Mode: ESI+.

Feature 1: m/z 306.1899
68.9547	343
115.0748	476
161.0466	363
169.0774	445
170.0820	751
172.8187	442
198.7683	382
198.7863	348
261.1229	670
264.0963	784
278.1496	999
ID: Ion formula probably C14H28NO6+. This ion alone may not settle the call. Eluted at 3.8 min.

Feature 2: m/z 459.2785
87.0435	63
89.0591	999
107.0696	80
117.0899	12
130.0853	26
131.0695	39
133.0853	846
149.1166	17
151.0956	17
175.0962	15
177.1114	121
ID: [M+H]+ of C20H42O11, probably decaethylene glycol, OCCOCCOCCOCCOCCOCCOCCOCCOCCOCCO. Class: Organooxygen compounds. Eluted at 3.6 min.
Structure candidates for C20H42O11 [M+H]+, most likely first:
  0.72 decaethylene glycol, OCCOCCOCCOCCOCCOCCOCCOCCOCCOCCO
  0.28 something else

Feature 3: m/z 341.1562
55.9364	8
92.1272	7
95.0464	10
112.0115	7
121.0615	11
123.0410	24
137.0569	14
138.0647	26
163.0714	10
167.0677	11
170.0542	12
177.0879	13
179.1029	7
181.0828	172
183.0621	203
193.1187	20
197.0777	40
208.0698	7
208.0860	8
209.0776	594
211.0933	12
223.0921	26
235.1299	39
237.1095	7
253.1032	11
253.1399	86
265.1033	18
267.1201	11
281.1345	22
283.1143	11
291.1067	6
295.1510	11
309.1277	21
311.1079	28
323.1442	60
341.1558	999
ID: C15H26NaO7+; most likely C15H26O7 as [M+Na]+. No structure assigned. Eluted at 4.0 min.

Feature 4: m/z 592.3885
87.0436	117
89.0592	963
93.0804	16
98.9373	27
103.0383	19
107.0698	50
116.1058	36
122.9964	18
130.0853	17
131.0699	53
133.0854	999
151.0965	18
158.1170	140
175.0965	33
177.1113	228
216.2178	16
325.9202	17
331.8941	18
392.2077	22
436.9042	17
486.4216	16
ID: C26H58NO13+; most likely C26H54O13 as [M+NH4]+. No structure assigned. Class: Organooxygen compounds. Eluted at 4.0 min.
Structure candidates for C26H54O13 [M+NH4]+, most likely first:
  0.43 CCOCCOCCOCCOCCOCCOCCOCCOCCOCCOCCOCCOCCO
  0.05 OCCOCCOCCOCCOCCOCCCCOCCOCCOCCOCCOCCOCCO
  0.52 something else

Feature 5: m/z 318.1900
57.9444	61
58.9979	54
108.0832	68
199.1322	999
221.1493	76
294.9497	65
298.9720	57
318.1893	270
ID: Ion formula probably C15H28NO6+. This scan alone may not settle the call. Eluted at 3.7 min.

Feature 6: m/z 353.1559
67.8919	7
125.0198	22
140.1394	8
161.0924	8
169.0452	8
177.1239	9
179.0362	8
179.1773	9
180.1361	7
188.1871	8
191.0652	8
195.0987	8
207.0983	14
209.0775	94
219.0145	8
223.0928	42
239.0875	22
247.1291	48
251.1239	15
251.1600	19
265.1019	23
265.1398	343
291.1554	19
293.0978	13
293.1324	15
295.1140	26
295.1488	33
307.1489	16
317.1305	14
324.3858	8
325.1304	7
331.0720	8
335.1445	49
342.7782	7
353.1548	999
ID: C16H26NaO7+; most likely C16H26O7 as [M+Na]+. No structure assigned. Eluted at 3.9 min.

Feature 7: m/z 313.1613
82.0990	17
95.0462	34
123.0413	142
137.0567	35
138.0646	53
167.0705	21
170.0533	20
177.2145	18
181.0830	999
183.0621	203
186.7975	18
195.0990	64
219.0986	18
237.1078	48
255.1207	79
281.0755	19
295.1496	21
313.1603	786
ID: C14H26NaO6+; most likely C14H26O6 as [M+Na]+. No structure assigned. Eluted at 3.9 min.

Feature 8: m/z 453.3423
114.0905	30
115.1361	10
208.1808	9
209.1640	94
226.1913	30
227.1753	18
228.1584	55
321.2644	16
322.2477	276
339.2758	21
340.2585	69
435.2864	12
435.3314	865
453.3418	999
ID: [M+H]+ of C24H44N4O4; best candidate, uncertain: O=C1CCCCCNC(=O)CCCCCNC(=O)CCCCCNC(=O)CCCCCN1. Class: Lactams. Eluted at 3.9 min.
Structure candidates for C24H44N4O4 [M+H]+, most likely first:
  0.64 O=C1CCCCCNC(=O)CCCCCNC(=O)CCCCCNC(=O)CCCCCN1
  0.36 something else

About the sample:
Acquired on: LTQ Orbitrap Elite
Sample: run type: standard; material: sea spray aerosol on filter
Study: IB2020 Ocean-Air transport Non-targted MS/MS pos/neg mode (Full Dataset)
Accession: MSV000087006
